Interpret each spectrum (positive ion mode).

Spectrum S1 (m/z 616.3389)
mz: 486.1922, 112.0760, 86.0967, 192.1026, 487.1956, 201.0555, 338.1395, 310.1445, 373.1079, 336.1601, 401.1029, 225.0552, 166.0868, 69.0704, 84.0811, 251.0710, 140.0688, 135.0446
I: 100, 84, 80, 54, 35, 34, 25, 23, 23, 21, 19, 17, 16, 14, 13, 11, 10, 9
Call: Low-mass fragments fit 166.0868 C9H12NO2+, 112.0760 C6H10NO+, 86.0967 C5H12N+, 84.0811 C5H10N+, 69.0704 C5H9+. Commonly read as 86.0967 (leucine or isoleucine immonium), though other structures fit. Ranked ion formulas (unconfirmed): C36H46N3O6+, score 0.30. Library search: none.

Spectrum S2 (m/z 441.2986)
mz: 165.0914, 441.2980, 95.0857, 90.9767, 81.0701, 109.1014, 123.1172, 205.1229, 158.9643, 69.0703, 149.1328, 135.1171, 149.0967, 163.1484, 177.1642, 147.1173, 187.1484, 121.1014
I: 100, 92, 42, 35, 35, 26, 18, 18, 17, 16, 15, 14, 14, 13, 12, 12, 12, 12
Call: Best ion formula, uncertain: C26H42NaO4+. (p = 0.51).
Peaks: 441.2980 C26H42NaO4+ precursor; 205.1229 C13H17O2+; 187.1484 C14H19+; 177.1642 C13H21+; 165.0914 C10H13O2+; 163.1484 C12H19+; 149.1328 C11H17+; 149.0967 C10H13O+; 147.1173 C11H15+; 135.1171 C10H15+; 123.1172 C9H15+; 121.1014 C9H13+; 109.1014 C8H13+; 95.0857 C7H11+; 81.0701 C6H9+; 69.0703 C5H9+
Ranked candidates for C26H42O4 [M+Na]+: 11'-Carboxy-alpha-chromanol, Cc1c(C)c2c(c(C)c1O)CCC(C)(CCCC(C)CCCC(C)CCC(=O)O)O2 (0.29); Cc1c(C)c2c(c(C)c1OCOCO)CCC(C)(C=CCC(C)CCCC(C)C)O2 (0.11); none of these (0.60)

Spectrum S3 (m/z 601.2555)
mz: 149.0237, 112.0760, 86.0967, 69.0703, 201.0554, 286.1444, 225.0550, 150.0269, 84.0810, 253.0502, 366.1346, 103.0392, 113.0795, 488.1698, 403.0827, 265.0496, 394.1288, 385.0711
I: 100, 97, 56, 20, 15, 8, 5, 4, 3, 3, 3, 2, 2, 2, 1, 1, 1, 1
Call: Best ion formula, uncertain: C34H37N2O8+. (p = 0.80).
Peaks: 286.1444 C17H20NO3+; 225.0550 C14H9O3+; 201.0554 C12H9O3+; 149.0237 C8H5O3+; 112.0760 C6H10NO+; 86.0967 C5H12N+; 69.0703 C5H9+

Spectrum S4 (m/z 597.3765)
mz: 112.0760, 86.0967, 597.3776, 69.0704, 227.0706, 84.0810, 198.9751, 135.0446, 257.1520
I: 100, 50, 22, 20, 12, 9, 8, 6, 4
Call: Low-mass fragments fit 112.0760 C6H10NO+, 86.0967 C5H12N+, 84.0810 C5H10N+, 69.0704 C5H9+. Commonly read as 86.0967 (leucine or isoleucine immonium), though other structures fit. Ranked ion formulas (unconfirmed): C31H53N2O9+, score 0.22. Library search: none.

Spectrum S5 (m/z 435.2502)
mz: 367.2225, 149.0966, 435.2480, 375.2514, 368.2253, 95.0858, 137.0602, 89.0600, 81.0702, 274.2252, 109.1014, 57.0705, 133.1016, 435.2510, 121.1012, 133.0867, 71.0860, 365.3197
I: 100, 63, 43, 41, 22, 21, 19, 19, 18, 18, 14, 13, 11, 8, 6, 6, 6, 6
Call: Low-mass fragments fit 149.0966 C10H13O+, 137.0602 C8H9O2+, 133.1016 C10H13+, 133.0867 C6H13O3+, 121.1012 C9H13+, 109.1014 C8H13+, 95.0858 C7H11+, 89.0600 C4H9O2+, 81.0702 C6H9+, 71.0860 C5H11+, 57.0705 C4H9+. Commonly read as 89.0600 (polyethylene glycol unit), though other structures fit. No confident formula. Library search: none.

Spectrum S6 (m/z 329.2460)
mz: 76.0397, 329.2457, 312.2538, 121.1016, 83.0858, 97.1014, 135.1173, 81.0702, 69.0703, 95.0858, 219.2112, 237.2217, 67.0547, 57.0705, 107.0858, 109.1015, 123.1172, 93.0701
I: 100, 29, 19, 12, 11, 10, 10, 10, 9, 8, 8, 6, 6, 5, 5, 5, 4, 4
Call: Low-mass fragments fit 135.1173 C10H15+, 121.1016 C9H13+, 97.1014 C7H13+, 95.0858 C7H11+, 83.0858 C6H11+, 81.0702 C6H9+, 76.0397 C2H6NO2+, 69.0703 C5H9+, 67.0547 C5H7+, 57.0705 C4H9+. No confident formula. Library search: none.

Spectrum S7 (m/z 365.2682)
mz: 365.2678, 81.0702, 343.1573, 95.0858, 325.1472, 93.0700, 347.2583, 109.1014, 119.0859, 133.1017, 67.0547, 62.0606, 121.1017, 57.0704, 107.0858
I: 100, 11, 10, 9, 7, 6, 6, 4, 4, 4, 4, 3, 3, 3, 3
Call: Best ion formula, uncertain: C22H37O4+. This spectrum alone may not be enough to confirm it. (p = 0.52).
Peaks: 365.2678 C22H37O4+ precursor; 347.2583 C22H35O3+ loss of H2O; 133.1017 C10H13+; 121.1017 C9H13+; 119.0859 C9H11+; 109.1014 C8H13+; 107.0858 C8H11+; 95.0858 C7H11+; 93.0700 C7H9+; 81.0702 C6H9+; 67.0547 C5H7+; 57.0704 C4H9+

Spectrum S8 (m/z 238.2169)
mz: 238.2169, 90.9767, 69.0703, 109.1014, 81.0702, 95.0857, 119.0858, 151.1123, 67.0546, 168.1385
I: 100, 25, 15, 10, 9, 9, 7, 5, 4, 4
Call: Best ion formula, uncertain: C15H28NO+. (p = 0.83).
Peaks: 238.2169 C15H28NO+ precursor; 168.1385 C10H18NO+ loss of C5H10; 151.1123 C10H15O+ loss of C5H13N; 119.0858 C9H11+ loss of C6H17NO; 109.1014 C8H13+ loss of C7H15NO; 95.0857 C7H11+ loss of C8H17NO; 81.0702 C6H9+ loss of C9H19NO; 69.0703 C5H9+ loss of C10H19NO; 67.0546 C5H7+ loss of C10H21NO

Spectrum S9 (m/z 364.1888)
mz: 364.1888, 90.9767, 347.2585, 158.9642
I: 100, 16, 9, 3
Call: Composition C21H27NNaO3+; not identified further. This ion alone may not settle the call.

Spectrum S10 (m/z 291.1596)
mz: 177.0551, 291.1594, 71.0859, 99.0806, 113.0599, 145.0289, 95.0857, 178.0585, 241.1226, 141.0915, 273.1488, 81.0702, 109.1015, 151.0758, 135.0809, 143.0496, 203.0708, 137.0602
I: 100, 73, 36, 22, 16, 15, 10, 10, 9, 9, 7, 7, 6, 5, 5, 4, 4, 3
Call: [M+H]+ of C17H22O4; best candidate, uncertain: 3-hydroxy-1-(4-hydroxy-3-methoxyphenyl)deca-1,3-dien-5-one, CCCCCC(=O)C=C(O)C=Cc1ccc(O)c(OC)c1. (p = 0.54).
Peaks: 291.1594 C17H23O4+ precursor; 273.1488 C17H21O3+ loss of H2O; 241.1226 C16H17O2+ loss of CH6O2; 177.0551 C10H9O3+ loss of C7H14O; 151.0758 C9H11O2+ loss of C8H12O2; 145.0289 C9H5O2+ loss of C8H18O2; 143.0496 C10H7O+ loss of C7H16O3; 141.0915 C8H13O2+ loss of C9H10O2; 135.0809 C9H11O+ loss of C8H12O3; 113.0599 C6H9O2+ loss of C11H14O2; 109.1015 C8H13+ loss of C9H10O4; 99.0806 C6H11O+ loss of C11H12O3; 95.0857 C7H11+ loss of C10H12O4; 81.0702 C6H9+; 71.0859 C5H11+
Ranked candidates for C17H22O4 [M+H]+: 3-hydroxy-1-(4-hydroxy-3-methoxyphenyl)deca-1,3-dien-5-one, CCCCCC(=O)C=C(O)C=Cc1ccc(O)c(OC)c1 (0.54); CCCCCC(=O)C=C(O)C=Cc1ccc(O)c(CO)c1 (0.04); none of these (0.42)

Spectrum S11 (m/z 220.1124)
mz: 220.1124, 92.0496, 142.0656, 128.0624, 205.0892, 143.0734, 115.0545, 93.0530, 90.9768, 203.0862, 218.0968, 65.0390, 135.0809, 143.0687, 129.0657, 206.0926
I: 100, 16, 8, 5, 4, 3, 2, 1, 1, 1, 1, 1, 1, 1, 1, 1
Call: [M+H]+ of C16H13N; best candidate, uncertain: N-Phenyl-1-naphthylamine, c1ccc(Nc2cccc3ccccc23)cc1. (p = 0.54).
Peaks: 220.1124 C16H14N+ precursor; 205.0892 C15H11N+•; 203.0862 C16H11+ loss of NH3; 143.0734 C10H9N+•; 142.0656 C10H8N+ loss of C6H6; 128.0624 C10H8+•; 115.0545 C9H7+ loss of C7H7N; 92.0496 C6H6N+ loss of C10H8; 65.0390 C5H5+ loss of C11H9N
Ranked candidates for C16H13N [M+H]+: N-Phenyl-1-naphthylamine, c1ccc(Nc2cccc3ccccc23)cc1 (0.54); N-phenyl-3H-naphthalen-2-imine, C1=c2ccccc2=CC(=Nc2ccccc2)C1 (0.22); none of these (0.24)

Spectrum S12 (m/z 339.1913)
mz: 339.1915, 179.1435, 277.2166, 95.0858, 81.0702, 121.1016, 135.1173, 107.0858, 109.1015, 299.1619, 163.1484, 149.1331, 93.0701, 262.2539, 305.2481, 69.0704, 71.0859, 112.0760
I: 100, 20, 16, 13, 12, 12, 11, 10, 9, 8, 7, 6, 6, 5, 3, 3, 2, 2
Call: Low-mass fragments fit 163.1484 C12H19+, 149.1331 C11H17+, 135.1173 C10H15+, 121.1016 C9H13+, 112.0760 C6H10NO+, 109.1015 C8H13+, 107.0858 C8H11+, 95.0858 C7H11+, 93.0701 C7H9+, 81.0702 C6H9+, 71.0859 C5H11+, 69.0704 C5H9+. No confident formula. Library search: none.

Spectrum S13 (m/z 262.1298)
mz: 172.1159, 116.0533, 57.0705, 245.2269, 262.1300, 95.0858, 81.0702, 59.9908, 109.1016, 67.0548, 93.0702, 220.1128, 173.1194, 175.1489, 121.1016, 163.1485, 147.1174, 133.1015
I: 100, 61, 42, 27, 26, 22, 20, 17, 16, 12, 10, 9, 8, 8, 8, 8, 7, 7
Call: Ion C12H24NOS2+, likely [M+H]+ of C12H23NOS2; structure open. (p = 0.78).
Peaks: 262.1300 C12H24NOS2+ precursor; 172.1159 C9H18NS+ loss of C3H6OS; 163.1485 C12H19+ loss of H5NOS2; 147.1174 C11H15+ loss of CH9NOS2; 133.1015 C10H13+ loss of C2H11NOS2; 121.1016 C9H13+ loss of C3H11NOS2; 116.0533 C5H10NS+ loss of C7H14OS; 109.1016 C8H13+ loss of C4H11NOS2; 95.0858 C7H11+ loss of C5H13NOS2; 93.0702 C7H9+ loss of C5H15NOS2; 81.0702 C6H9+ loss of C6H15NOS2; 67.0548 C5H7+ loss of C7H17NOS2; 59.9908 CH2NS+; 57.0705 C4H9+
Ranked candidates for C12H23NOS2 [M+H]+: CCCCN(CCCC)C(=S)SCC(C)=O (in silico) (0.15); CCCCN(CCCC)C(=S)SCC1CO1 (in silico) (0.03); none of these (0.82)

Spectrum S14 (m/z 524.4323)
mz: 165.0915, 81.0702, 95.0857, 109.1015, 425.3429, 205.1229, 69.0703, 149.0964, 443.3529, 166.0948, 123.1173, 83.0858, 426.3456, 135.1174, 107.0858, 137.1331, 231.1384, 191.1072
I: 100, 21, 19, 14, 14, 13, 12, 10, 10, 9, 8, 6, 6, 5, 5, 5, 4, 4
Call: Ion C31H58NO5+, likely [M+NH4]+ of C31H54O5; structure open. (p = 0.81).
Peaks: 443.3529 C29H47O3+ loss of C2H11NO2; 425.3429 C29H45O2+ loss of C2H13NO3; 205.1229 C13H17O2+; 165.0915 C10H13O2+; 149.0964 C10H13O+; 137.1331 C10H17+; 135.1174 C10H15+; 123.1173 C9H15+; 109.1015 C8H13+; 107.0858 C8H11+; 95.0857 C7H11+; 83.0858 C6H11+; 81.0702 C6H9+; 69.0703 C5H9+

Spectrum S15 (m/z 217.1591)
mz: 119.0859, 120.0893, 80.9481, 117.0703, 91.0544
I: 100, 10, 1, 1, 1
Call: Likely ar-Turmerone, CC(C)=CC(=O)CC(C)c1ccc(C)cc1 (C15H20O, [M+H]+). (p = 0.79).
Peaks: 119.0859 C9H11+ (*C(C)c1ccc(C)cc1)
Ranked candidates for C15H20O [M+H]+: ar-Turmerone, CC(C)=CC(=O)CC(C)c1ccc(C)cc1 (0.79); none of these (0.21)

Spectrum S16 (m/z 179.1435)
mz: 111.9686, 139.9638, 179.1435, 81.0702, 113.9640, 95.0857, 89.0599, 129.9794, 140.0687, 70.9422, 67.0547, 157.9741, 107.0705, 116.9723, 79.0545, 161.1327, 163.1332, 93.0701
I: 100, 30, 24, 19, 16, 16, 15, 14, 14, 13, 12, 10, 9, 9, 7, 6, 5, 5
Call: Composition C12H19O+; not identified further. Much of the strong signal is not assigned to this ion.

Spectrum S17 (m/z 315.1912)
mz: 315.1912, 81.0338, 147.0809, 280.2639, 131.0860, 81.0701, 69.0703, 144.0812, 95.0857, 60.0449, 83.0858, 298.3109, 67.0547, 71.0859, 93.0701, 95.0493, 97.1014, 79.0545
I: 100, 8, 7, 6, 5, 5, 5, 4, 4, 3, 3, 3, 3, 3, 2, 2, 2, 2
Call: Low-mass fragments fit 144.0812 C10H10N+, 131.0860 C10H11+, 97.1014 C7H13+, 95.0857 C7H11+, 95.0493 C6H7O+, 93.0701 C7H9+, 83.0858 C6H11+, 81.0701 C6H9+, 81.0338 C5H5O+, 79.0545 C6H7+, 71.0859 C5H11+, 69.0703 C5H9+, 67.0547 C5H7+, 60.0449 C2H6NO+. No confident formula. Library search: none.

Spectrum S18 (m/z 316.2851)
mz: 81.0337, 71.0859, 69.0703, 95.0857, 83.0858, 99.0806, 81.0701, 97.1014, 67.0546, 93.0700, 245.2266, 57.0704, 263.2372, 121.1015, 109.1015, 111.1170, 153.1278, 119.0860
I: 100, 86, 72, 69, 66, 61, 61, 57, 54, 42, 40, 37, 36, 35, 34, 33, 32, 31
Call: Probably FA 18:1;O, C18H34O3, as [M+NH4]+. (p = 0.87).
Peaks: 263.2372 C18H31O+ loss of 2 H2O + NH3; 245.2266 C18H29+ loss of H9NO3; 153.1278 C10H17O+ loss of C8H21NO2; 121.1015 C9H13+ loss of C9H25NO3; 119.0860 C9H11+ loss of C9H27NO3; 111.1170 C8H15+; 109.1015 C8H13+; 99.0806 C6H11O+; 97.1014 C7H13+; 95.0857 C7H11+; 93.0700 C7H9+; 83.0858 C6H11+; 81.0701 C6H9+; 81.0337 C5H5O+; 71.0859 C5H11+; 69.0703 C5H9+; 67.0546 C5H7+; 57.0704 C4H9+

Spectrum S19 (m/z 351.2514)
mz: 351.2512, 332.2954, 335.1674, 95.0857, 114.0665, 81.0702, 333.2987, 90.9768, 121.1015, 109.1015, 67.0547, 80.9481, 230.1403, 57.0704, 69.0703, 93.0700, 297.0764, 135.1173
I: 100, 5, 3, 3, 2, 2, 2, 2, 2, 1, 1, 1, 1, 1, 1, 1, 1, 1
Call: Best ion formula, uncertain: C19H36NaO4+.

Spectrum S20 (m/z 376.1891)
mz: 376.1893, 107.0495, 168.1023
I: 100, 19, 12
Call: Ion C22H27NNaO3+, likely [M+Na]+ of C22H27NO3; structure open. This ion alone may not settle the call. (p = 0.91).
Peaks: 376.1893 C22H27NNaO3+ precursor; 168.1023 C9H14NO2+; 107.0495 C7H7O+

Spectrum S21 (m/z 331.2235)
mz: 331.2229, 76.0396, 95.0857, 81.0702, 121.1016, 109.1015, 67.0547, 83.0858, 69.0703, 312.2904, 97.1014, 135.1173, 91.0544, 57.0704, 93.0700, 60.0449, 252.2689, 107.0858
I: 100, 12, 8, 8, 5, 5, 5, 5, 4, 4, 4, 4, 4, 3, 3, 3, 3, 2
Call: Low-mass fragments fit 135.1173 C10H15+, 121.1016 C9H13+, 109.1015 C8H13+, 107.0858 C8H11+, 97.1014 C7H13+, 95.0857 C7H11+, 93.0700 C7H9+, 91.0544 C7H7+, 83.0858 C6H11+, 81.0702 C6H9+, 76.0396 C2H6NO2+, 69.0703 C5H9+, 67.0547 C5H7+, 60.0449 C2H6NO+, 57.0704 C4H9+. Commonly read as 91.0544 (benzyl or tropylium), though other structures fit. Ranked ion formulas (unconfirmed): C16H31N2O5+, score 0.49. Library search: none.

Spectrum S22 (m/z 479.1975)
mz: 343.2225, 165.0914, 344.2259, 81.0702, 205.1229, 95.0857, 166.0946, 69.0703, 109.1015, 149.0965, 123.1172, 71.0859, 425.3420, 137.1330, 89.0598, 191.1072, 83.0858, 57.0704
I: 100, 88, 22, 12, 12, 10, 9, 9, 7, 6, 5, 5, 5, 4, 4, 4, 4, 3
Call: Low-mass fragments fit 149.0965 C10H13O+, 123.1172 C9H15+, 109.1015 C8H13+, 95.0857 C7H11+, 81.0702 C6H9+, 71.0859 C5H11+, 69.0703 C5H9+. No confident formula. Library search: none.

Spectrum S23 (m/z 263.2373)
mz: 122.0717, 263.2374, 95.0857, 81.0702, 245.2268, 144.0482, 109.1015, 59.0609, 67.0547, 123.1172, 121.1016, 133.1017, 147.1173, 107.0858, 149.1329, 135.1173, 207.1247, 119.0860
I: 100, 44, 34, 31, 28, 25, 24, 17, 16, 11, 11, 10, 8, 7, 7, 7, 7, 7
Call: Composition C18H31O+; not identified further. (p = 1.00).
Peaks: 263.2374 C18H31O+ precursor; 245.2268 C18H29+ loss of H2O; 149.1329 C11H17+ loss of C7H14O; 147.1173 C11H15+ loss of C7H16O; 135.1173 C10H15+ loss of C8H16O; 133.1017 C10H13+ loss of C8H18O; 123.1172 C9H15+ loss of C9H16O; 121.1016 C9H13+ loss of C9H18O; 119.0860 C9H11+ loss of C9H20O; 109.1015 C8H13+ loss of C10H18O; 107.0858 C8H11+ loss of C10H20O; 95.0857 C7H11+ loss of C11H20O; 81.0702 C6H9+ loss of C12H22O; 67.0547 C5H7+ loss of C13H24O

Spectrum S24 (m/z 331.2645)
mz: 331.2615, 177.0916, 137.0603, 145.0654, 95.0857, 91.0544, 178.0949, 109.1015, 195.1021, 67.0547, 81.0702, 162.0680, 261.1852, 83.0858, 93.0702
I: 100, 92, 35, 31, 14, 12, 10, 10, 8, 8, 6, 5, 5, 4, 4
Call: Ranked ion formulas (unconfirmed): C22H35O2+, score 0.53. The first would be C22H34O2 as [M+H]+. Under C22H35O2+: fragments: 261.1852 C17H25O2+, 177.0916 C11H13O2+, 145.0654 C10H9O+, 137.0603 C8H9O2+, 109.1015 C8H13+, 95.0857 C7H11+, 91.0544 C7H7+, 83.0858 C6H11+, 81.0702 C6H9+, 67.0547 C5H7+. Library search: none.

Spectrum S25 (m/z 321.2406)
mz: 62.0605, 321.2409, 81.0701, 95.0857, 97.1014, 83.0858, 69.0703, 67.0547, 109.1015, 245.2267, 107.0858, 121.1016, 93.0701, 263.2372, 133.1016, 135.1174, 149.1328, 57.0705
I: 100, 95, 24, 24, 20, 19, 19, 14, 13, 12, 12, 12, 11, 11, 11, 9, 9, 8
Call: Composition C18H34NaO3+; not identified further. (p = 0.91).
Peaks: 321.2409 C18H34NaO3+ precursor; 263.2372 C18H31O+ loss of H3NaO2; 245.2267 C18H29+ loss of H5NaO3; 149.1328 C11H17+ loss of C7H17NaO3; 135.1174 C10H15+ loss of C8H19NaO3; 133.1016 C10H13+ loss of C8H21NaO3; 121.1016 C9H13+; 109.1015 C8H13+; 107.0858 C8H11+; 97.1014 C7H13+; 95.0857 C7H11+; 93.0701 C7H9+; 83.0858 C6H11+; 81.0701 C6H9+; 69.0703 C5H9+; 67.0547 C5H7+; 57.0705 C4H9+
Ranked candidates for C18H34O3 [M+Na]+: FA 18:1+1O, CCCCCCCCC1OC1CCCCCCCC(=O)O (0.28); none of these (0.72)
